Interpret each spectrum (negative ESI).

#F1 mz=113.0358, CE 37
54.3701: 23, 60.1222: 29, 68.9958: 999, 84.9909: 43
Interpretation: Ion C4H5N2O2-, likely [M-H]- of C4H6N2O2; structure open. Much of the strong signal is not assigned to this ion. The spectrum may be mixed. tR 860 s.

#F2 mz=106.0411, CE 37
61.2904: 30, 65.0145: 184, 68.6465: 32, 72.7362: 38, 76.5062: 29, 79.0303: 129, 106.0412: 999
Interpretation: Ion C5H4N3-, likely [M-H]- of C5H5N3; structure open. Confidence 0.99. tR 832 s.
Annotated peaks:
65.0145 = C3HN2- (loss of C2H3N)
79.0303 = C4H3N2- (loss of HCN)
106.0412 = C5H4N3- precursor

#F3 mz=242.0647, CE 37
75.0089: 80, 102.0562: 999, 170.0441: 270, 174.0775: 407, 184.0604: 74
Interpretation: No confident formula. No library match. tR 828 s.

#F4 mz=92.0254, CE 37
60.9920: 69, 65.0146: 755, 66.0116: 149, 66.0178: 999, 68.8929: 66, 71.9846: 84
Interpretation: The ion is C4H2N3-. Possibly formed in the source. Much of the strong signal is not assigned to this ion. tR 822 s.

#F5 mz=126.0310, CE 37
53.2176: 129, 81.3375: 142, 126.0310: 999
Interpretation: Tentative composition C4H4N3O2-. Another ion of the same compound would help confirm this. The spectrum may be mixed. tR 839 s.

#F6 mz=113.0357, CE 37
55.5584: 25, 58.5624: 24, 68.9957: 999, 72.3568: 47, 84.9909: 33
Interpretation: Ion C4H5N2O2-, likely [M-H]- of C4H6N2O2; structure open. Much of the strong signal is not assigned to this ion. The spectrum may be mixed. tR 829 s.

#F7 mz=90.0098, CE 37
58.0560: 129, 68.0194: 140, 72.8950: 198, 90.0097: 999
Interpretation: The ion is C4N3-. Another ion of the same compound would help confirm this. tR 840 s.

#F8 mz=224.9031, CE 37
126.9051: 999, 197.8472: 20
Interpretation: Likely inorganic or metal-containing ion. Confidence 0.65. tR 827 s.

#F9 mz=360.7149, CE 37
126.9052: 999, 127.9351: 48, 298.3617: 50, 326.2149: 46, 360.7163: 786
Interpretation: Likely inorganic or metal-containing ion. Confidence 0.65. tR 826 s.

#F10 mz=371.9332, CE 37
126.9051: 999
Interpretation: Likely inorganic or metal-containing ion. Confidence 0.65. tR 843 s.

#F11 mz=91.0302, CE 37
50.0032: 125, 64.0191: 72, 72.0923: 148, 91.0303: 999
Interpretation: Ion C5H3N2-, likely [M-H]- of C5H4N2; structure open. Confidence 0.94. The spectrum may be mixed. tR 861 s.
Chance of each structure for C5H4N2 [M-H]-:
Pyrrole-2-carbonitrile, N#Cc1ccc[nH]1 (42%)
1H-pyrrole-3-carbonitrile, N#Cc1cc[nH]c1 (7%)
4-isocyanobuta-1,3-dien-1-imine, [C-]#[N+]C=CC=C=N (4%)
something else (47%)
Annotated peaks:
50.0032 = C3N- (loss of C2H3N)
64.0191 = C4H2N- (loss of HCN)
91.0303 = C5H3N2- precursor

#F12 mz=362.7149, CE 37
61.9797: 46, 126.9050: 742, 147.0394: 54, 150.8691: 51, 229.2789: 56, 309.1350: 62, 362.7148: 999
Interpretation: Likely inorganic or metal-containing ion. Confidence 0.65. tR 848 s.

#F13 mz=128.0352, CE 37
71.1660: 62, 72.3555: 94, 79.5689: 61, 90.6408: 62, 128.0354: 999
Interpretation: Tentative composition C5H6NO3-. Another ion of the same compound would help confirm this. tR 833 s.

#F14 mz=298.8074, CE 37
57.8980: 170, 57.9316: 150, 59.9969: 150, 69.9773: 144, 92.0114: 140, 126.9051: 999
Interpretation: Likely inorganic or metal-containing ion. Confidence 0.65. tR 825 s.

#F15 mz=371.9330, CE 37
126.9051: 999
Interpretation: Likely inorganic or metal-containing ion. Confidence 0.65. tR 868 s.

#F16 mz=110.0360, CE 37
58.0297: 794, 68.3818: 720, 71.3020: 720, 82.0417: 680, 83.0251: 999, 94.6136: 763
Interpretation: Ion C4H4N3O-, likely [M-H]- of C4H5N3O; structure open. tR 844 s.

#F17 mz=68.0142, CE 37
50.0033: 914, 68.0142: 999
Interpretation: Ion C3H2NO-, likely [M-H]- of C3H3NO; structure open. Confidence 0.90. tR 834 s.
Chance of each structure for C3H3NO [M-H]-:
Propiolamide, C#CC(N)=O (7%)
2-aminocycloprop-2-en-1-one, Nc1cc1=O (7%)
3-iminoprop-2-enal, N=C=CC=O (5%)
something else (81%)
Annotated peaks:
50.0033 = C3N- (loss of H2O)
68.0142 = C3H2NO- precursor

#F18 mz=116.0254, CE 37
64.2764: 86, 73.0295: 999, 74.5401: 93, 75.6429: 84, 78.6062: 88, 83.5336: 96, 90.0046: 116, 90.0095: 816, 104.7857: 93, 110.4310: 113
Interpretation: The ion is C6H2N3-. A better scan would help confirm this. Much of the strong signal is not assigned to this ion. tR 838 s.

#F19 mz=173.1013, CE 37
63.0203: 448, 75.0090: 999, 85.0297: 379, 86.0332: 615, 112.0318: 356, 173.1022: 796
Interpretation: The ion is C8H14NO3-. The selected precursor is its M+1 isotope peak. tR 817 s.

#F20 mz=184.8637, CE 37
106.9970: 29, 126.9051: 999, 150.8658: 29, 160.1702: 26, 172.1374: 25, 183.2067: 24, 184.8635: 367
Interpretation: Likely inorganic or metal-containing ion. Confidence 0.65. tR 826 s.

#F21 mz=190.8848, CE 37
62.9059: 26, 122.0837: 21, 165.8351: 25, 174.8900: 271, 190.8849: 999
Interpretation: Likely inorganic or metal-containing ion. Confidence 0.65. tR 824 s.

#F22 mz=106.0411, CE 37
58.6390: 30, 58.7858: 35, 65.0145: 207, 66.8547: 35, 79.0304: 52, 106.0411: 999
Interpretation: Ion C5H4N3-, likely [M-H]- of C5H5N3; structure open. Confidence 0.99. tR 858 s.
Annotated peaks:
65.0145 = C3HN2- (loss of C2H3N)
79.0304 = C4H3N2- (loss of HCN)
106.0411 = C5H4N3- precursor

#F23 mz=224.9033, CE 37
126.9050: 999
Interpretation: Likely inorganic or metal-containing ion. Confidence 0.65. tR 853 s.

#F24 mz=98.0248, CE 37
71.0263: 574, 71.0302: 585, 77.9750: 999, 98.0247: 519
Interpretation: The ion is C4H4NO2-. Much of the strong signal is not assigned to this ion. tR 823 s.

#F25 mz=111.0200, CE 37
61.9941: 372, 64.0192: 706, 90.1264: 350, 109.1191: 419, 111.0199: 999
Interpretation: The ion is C4H3N2O2-. tR 852 s.

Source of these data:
Source: Mus musculus
MS platform: Thermo Q Exactive Plus Orbitrap
Sample metadata: treatment: 5 mM glutamine resupply after glutamine-free medium; genotype: GLS2 knockout; material: primary hepatocytes; time: 60 min after glutamine; chromatography: Other; HILICpak VT50 2D column (150 mm x 2.0 mm, 5 µm particle size, Shodex, Japan)
Study: GLS2KO vs WT mouse hepatocytes
